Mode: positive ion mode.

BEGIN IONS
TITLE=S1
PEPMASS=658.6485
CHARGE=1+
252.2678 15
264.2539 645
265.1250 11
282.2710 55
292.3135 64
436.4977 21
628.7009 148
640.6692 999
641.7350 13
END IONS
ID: The ion is C44H84NO2+. A better scan would help confirm this. Much of the strong signal is not assigned to this ion. Observed at 25.2 min.

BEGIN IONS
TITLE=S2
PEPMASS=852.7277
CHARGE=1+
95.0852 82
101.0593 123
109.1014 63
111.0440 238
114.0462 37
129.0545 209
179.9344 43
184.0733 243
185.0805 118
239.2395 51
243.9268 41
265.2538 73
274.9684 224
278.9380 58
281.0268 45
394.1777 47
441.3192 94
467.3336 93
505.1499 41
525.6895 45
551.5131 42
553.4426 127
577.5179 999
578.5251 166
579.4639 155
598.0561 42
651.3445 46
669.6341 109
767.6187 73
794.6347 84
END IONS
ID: Tentative composition C51H98NO8+. Observed at 25.6 min.
Peak formulas, by exact mass: m/z 95.0852 C7H11+; m/z 101.0593 C5H9O2+; m/z 109.1014 C8H13+; m/z 111.0440 C6H7O2+; m/z 129.0545 C6H9O3+; m/z 184.0733 C9H12O4+•; m/z 185.0805 C9H13O4+; m/z 441.3192 C25H45O6+; m/z 577.5179 C37H69O4+

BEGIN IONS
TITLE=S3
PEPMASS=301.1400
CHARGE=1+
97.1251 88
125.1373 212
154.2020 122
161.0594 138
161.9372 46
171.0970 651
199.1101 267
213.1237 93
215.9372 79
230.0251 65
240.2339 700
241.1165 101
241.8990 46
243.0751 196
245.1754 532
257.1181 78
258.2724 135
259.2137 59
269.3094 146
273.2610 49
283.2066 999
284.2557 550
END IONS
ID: Tentative composition C16H22NaO4+. A better scan would help confirm this. Observed at 25.9 min.

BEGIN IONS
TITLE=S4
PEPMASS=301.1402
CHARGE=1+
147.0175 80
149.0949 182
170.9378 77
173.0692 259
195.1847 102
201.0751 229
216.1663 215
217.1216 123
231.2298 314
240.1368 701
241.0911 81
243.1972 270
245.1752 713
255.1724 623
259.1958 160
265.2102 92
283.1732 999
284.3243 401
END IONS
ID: Tentative composition C16H22NaO4+. A better scan would help confirm this. Observed at 25.2 min.

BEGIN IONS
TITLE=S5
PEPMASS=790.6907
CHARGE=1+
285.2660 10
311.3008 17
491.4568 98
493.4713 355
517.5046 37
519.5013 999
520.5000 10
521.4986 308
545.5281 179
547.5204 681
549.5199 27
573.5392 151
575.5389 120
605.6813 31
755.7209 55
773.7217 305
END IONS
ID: The ion is C49H92NO6+. A better scan would help confirm this. Observed at 26.1 min.

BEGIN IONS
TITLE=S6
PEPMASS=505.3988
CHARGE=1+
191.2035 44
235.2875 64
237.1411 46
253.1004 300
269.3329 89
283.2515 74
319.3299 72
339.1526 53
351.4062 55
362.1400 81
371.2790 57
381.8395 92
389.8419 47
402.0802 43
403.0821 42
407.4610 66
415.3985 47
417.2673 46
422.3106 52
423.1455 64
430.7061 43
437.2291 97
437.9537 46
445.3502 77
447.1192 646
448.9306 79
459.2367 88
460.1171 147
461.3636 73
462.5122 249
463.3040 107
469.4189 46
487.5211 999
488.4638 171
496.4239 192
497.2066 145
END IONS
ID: The ion is C30H53N2O4+. A better scan would help confirm this. Much of the strong signal is not assigned to this ion. Observed at 26.2 min.

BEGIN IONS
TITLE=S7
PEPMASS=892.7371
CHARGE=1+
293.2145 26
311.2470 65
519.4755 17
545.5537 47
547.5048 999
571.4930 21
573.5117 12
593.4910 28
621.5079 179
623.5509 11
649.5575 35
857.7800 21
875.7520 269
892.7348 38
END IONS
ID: Tentative composition C57H98NO6+. Observed at 26.2 min.

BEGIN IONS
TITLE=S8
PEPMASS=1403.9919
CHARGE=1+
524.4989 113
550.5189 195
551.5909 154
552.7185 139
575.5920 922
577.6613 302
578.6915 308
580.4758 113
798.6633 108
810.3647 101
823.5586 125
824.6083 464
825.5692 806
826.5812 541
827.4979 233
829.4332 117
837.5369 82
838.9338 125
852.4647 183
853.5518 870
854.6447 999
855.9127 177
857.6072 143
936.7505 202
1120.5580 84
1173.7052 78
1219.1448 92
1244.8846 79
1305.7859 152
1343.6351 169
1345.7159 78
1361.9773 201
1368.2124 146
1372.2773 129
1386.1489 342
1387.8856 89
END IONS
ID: Tentative composition C77H145O17P2+. Another ion of the same compound would help confirm this. Much of the strong signal is not assigned to this ion. Observed at 25.3 min.

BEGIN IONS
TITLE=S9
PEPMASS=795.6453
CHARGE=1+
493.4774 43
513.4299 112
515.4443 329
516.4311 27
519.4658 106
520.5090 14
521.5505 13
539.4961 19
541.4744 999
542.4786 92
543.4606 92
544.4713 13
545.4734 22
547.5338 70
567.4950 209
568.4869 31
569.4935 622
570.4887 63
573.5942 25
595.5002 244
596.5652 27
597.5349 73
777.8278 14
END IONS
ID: The ion is C49H88NaO6+. A better scan would help confirm this. Observed at 26.0 min.

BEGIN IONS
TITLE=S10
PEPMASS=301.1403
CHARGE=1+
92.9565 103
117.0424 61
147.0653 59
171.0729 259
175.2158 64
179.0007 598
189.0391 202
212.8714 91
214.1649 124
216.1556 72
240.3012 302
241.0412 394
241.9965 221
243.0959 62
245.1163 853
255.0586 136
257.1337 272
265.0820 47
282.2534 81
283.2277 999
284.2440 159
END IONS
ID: Tentative composition C16H22NaO4+. A better scan would help confirm this. Observed at 25.5 min.

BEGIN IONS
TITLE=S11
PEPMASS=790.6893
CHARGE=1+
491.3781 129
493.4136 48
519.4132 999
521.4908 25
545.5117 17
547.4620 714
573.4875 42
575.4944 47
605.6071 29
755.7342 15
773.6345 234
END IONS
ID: The ion is C49H92NO6+. A better scan would help confirm this. Much of the strong signal is not assigned to this ion. Observed at 25.9 min.

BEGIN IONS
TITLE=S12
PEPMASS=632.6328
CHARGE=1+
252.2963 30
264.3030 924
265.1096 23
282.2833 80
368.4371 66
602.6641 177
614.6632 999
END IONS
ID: The ion is C42H82NO2+. A better scan would help confirm this. Much of the strong signal is not assigned to this ion. Observed at 25.2 min.

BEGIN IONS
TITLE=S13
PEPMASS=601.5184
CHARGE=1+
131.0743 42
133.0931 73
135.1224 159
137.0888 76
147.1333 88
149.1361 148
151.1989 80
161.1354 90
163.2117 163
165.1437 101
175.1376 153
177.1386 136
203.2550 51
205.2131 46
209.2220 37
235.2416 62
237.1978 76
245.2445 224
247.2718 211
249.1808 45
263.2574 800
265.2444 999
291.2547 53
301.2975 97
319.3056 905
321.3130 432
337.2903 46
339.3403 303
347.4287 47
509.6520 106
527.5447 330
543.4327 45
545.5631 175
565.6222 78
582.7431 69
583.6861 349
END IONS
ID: Tentative composition C39H69O4+. A better scan would help confirm this. Much of the strong signal is not assigned to this ion. Observed at 25.1 min.

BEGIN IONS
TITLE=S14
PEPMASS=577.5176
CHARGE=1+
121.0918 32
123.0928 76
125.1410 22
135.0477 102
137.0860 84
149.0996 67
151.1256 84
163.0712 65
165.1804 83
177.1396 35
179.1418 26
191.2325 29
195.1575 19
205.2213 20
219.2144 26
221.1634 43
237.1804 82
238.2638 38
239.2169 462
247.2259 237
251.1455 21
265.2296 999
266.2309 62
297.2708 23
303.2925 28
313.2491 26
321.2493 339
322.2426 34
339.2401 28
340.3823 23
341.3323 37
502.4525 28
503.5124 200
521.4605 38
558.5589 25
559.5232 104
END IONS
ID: The ion is C37H69O4+. A better scan would help confirm this. Observed at 25.7 min.

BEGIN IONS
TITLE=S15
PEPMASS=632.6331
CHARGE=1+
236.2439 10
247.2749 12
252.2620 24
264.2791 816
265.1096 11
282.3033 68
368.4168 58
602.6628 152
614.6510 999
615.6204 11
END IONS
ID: The ion is C42H82NO2+. A better scan would help confirm this. Much of the strong signal is not assigned to this ion. Observed at 25.3 min.

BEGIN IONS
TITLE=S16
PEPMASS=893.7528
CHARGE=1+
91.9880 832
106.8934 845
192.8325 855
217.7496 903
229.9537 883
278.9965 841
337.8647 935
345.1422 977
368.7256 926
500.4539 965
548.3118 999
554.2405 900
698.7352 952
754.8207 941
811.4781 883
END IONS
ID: The ion is C53H101N2O8+. Another ion of the same compound would help confirm this. Observed at 25.6 min.

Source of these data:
Species: Homo sapiens
Instrument: LTQ Orbitrap Velos
Sample: method: positive ion mode lipidomics, LC-MS/MS; material: cultured cells (lipid extract); treatment: mock infection; time: 24 h post infection; strain: Huh7 cell line
Study: A global lipid map defines a network essential for Zika virus replication
